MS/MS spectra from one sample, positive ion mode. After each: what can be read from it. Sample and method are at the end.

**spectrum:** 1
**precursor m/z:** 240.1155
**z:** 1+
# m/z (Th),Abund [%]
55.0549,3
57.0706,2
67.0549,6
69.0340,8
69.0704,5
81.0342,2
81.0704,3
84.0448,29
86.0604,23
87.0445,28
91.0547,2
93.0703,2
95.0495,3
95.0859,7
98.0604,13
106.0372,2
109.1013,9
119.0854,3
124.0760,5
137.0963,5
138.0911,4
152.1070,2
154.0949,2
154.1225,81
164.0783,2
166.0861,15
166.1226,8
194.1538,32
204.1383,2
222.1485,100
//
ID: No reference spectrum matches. No confident formula. Fragments with one fitting formula: 109.1013 C8H13+, 95.0859 C7H11+, 86.0604 C4H8NO+, 84.0448 C4H6NO+, 69.0340 C4H5O+, 67.0549 C5H7+. Possible markers: 84.0448 (glutamate or glutamine fragment). Elutes at 231 s.

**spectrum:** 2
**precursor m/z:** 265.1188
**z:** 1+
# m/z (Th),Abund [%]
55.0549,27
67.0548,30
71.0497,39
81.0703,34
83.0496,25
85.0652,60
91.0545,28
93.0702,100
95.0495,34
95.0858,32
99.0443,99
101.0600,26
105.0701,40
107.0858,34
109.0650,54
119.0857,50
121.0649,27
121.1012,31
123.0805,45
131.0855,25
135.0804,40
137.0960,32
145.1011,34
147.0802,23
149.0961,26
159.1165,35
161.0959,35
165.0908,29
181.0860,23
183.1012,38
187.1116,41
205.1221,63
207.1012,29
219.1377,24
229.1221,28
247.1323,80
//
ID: [M+H]+ of C13H16N2O4, probably Phenylacetylglutamine, NC(=O)CCC(NC(=O)Cc1ccccc1)C(=O)O. Likely class: Carboxylic acids and derivatives. This scan alone may not settle the call. (p = 0.75). Elutes at 231 s.
Peaks: 207.1012 C12H15O3+; 183.1012 C10H15O3+; 181.0860 C10H13O3+; 165.0908 C10H13O2+; 161.0959 C11H13O+; 159.1165 C12H15+; 149.0961 C10H13O+; 147.0802 C10H11O+; 145.1011 C11H13+; 137.0960 C9H13O+; 135.0804 C9H11O+; 131.0855 C10H11+; 123.0805 C8H11O+; 121.0649 C8H9O+; 119.0857 C9H11+; 109.0650 C7H9O+; 107.0858 C8H11+; 105.0701 C8H9+; 101.0600 C5H9O2+; 99.0443 C5H7O2+; 95.0858 C7H11+; 95.0495 C6H7O+; 93.0702 C7H9+; 91.0545 C7H7+ benzyl/tropylium; 85.0652 C5H9O+; 83.0496 C5H7O+; 81.0703 C6H9+; 71.0497 C4H7O+; 67.0548 C5H7+; 55.0549 C4H7+
Ranked candidates for C13H16N2O4 [M+H]+: Phenylacetylglutamine, NC(=O)CCC(NC(=O)Cc1ccccc1)C(=O)O 0.75; 2-amino-5-oxo-5-[(2-phenylacetyl)amino]pentanoic acid, NC(CCC(=O)NC(=O)Cc1ccccc1)C(=O)O 0.03; other 0.22

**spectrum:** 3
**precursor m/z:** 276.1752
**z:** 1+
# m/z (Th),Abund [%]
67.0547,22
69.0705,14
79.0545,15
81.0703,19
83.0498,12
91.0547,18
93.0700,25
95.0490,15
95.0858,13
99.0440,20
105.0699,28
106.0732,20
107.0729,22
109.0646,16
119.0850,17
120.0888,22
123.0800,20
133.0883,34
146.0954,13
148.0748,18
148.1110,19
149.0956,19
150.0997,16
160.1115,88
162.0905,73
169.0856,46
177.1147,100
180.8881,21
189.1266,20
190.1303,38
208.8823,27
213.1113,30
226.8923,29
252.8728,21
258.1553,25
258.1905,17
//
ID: Tentative composition C20H22N+. This scan alone may not settle the call. Elutes at 231 s.

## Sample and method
Source given for the study: chemicals
MS platform: Q Exactive Plus
Material: hydroxybupropion
Dose: 0.000001 uM
Time: 45 min
Setting: Metal surface
Data set: Swabbing Project Massive Documents data
